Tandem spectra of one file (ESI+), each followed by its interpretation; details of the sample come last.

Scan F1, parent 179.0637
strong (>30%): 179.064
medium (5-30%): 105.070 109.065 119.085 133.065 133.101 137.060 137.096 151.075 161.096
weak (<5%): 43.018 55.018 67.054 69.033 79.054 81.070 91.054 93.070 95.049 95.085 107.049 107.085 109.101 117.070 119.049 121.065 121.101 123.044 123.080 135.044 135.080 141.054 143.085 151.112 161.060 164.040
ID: Tentative composition C9H11N2S+. This spectrum alone may not be enough to confirm it. Elutes at 4.2 min.

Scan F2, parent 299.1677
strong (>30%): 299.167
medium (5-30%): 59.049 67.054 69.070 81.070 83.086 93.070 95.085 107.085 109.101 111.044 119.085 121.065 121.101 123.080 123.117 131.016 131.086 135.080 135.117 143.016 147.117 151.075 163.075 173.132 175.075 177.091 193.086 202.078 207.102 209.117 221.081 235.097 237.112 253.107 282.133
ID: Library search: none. No confident formula. By mass alone: 151.075 C9H11O2+, 147.117 C11H15+, 135.117 C10H15+, 135.080 C9H11O+, 121.065 C8H9O+, 119.085 C9H11+, 111.044 C6H7O2+, 109.101 C8H13+, 107.085 C8H11+, 95.085 C7H11+, 93.070 C7H9+, 83.086 C6H11+, 81.070 C6H9+, 69.070 C5H9+, 67.054 C5H7+, 59.049 C3H7O+. Elutes at 4.2 min.

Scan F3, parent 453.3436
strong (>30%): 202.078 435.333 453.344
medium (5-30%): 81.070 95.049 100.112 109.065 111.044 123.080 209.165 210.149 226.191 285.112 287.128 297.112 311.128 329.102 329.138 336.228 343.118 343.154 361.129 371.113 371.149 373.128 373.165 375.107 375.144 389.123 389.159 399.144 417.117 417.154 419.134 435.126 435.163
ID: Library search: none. No confident formula. Losses from the precursor: H2O to 435.333. By mass alone: 111.044 C6H7O2+, 109.065 C7H9O+, 100.112 C6H14N+, 95.049 C6H7O+, 81.070 C6H9+. Elutes at 4.2 min.

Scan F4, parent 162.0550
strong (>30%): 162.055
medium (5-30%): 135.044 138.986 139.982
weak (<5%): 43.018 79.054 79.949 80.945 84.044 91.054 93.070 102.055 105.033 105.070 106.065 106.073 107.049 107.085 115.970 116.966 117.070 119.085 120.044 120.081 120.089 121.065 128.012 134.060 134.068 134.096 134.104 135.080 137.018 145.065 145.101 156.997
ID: Tentative composition C9H8NO2+. This spectrum alone may not be enough to confirm it. Elutes at 4.2 min.

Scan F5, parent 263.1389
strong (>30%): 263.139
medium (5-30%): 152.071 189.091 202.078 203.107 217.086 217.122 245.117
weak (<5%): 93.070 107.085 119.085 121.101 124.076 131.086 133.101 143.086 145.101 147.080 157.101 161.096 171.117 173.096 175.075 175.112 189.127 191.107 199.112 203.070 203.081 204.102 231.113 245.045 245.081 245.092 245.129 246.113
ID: Tentative composition C14H19N2O3+. This spectrum alone may not be enough to confirm it. (p = 0.73). Elutes at 4.2 min.
Assigned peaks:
93.070 C7H9+
107.085 C8H11+
119.085 C9H11+
124.076 C7H10NO+
131.086 C10H11+
133.101 C10H13+
143.086 C11H11+
145.101 C11H13+
147.080 C10H11O+
152.071 C8H10NO2+
157.101 C12H13+
161.096 C11H13O+
171.117 C13H15+ loss of CH4N2O3
173.096 C12H13O+ loss of C2H6N2O2
175.075 C11H11O2+ loss of C3H8N2O
175.112 C12H15O+ loss of C2H4N2O2
189.091 C12H13O2+ loss of C2H6N2O
189.127 C13H17O+ loss of CH2N2O2
191.107 C12H15O2+ loss of C2H4N2O
203.070 C12H11O3+ loss of C2H8N2
203.107 C13H15O2+ loss of CH4N2O
204.102 C12H14NO2+ loss of C2H5NO
217.086 C13H13O3+ loss of CH6N2
231.113 C13H15N2O2+ loss of CH4O
245.129 C14H17N2O2+ loss of H2O
246.113 C14H16NO3+ loss of NH3
263.139 precursor

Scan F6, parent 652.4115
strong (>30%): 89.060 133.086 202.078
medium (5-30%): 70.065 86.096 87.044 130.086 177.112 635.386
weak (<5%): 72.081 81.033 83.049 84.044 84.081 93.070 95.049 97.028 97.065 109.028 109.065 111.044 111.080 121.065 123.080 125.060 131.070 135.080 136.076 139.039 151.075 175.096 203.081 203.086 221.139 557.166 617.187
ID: [M+NH4]+ of C28H58O15, probably HO-PEG14-OH, OCCOCCOCCOCCOCCOCCOCCOCCOCCOCCOCCOCCOCCOCCO. (p = 0.83). Elutes at 4.3 min.
Possible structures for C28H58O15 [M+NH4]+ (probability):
HO-PEG14-OH, OCCOCCOCCOCCOCCOCCOCCOCCOCCOCCOCCOCCOCCOCCO 83%
none of these 17%
Assigned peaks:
83.049 C5H7O+
87.044 C4H7O2+
89.060 C4H9O2+ from *CCOCCO
95.049 C6H7O+
97.028 C5H5O2+
97.065 C6H9O+
111.044 C6H7O2+
133.086 C6H13O3+ from *CCOCCOCCO
175.096 C8H15O4+
177.112 C8H17O4+ from *CCOCCOCCOCCO
635.386 C28H59O15+ loss of NH3

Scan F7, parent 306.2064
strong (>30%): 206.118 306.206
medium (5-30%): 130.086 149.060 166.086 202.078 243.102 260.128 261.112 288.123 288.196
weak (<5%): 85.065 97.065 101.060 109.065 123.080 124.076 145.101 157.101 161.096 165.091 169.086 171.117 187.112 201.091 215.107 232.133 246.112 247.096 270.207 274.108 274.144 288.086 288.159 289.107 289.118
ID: Likely formula C18H27NO3 ([M+H]+, ion C18H28NO3+). (p = 0.84). Elutes at 4.3 min.
Assigned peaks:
85.065 C5H9O+
97.065 C6H9O+
101.060 C5H9O2+
109.065 C7H9O+
124.076 C7H10NO+
130.086 C6H12NO2+
145.101 C11H13+
149.060 C9H9O2+
157.101 C12H13+
161.096 C11H13O+
165.091 C10H13O2+
166.086 C9H12NO2+
169.086 C9H13O3+
171.117 C13H15+
187.112 C13H15O+
206.118 C12H16NO2+
232.133 C14H18NO2+ loss of C4H10O
288.196 C18H26NO2+ loss of H2O
306.206 precursor

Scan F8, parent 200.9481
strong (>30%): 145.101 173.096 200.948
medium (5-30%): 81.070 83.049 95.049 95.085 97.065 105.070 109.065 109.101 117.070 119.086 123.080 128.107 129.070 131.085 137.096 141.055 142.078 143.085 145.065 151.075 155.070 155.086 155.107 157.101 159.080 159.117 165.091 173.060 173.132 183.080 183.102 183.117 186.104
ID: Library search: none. No confident formula. Elutes at 4.3 min.

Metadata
Acquired on: Orbitrap Exploris 120
Preparation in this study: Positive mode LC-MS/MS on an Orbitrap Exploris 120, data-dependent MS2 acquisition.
Study design: Interlaboratory LC-MS comparison of marine dissolved organic matter and algal extracts. Samples include an algal extract, a marine DOM sample, and mixtures of the two at different ratios, measured in triplicate with blanks and QC.
This injection: method: positive mode, MS2, Orbitrap Exploris 120; material: algal extract mixed with marine dissolved organic matter
Title: DOM Interlab LCMS Study - Lab 19
Tags: Marine DOM, Algal Extract, Interlab LCMS Study
Accession: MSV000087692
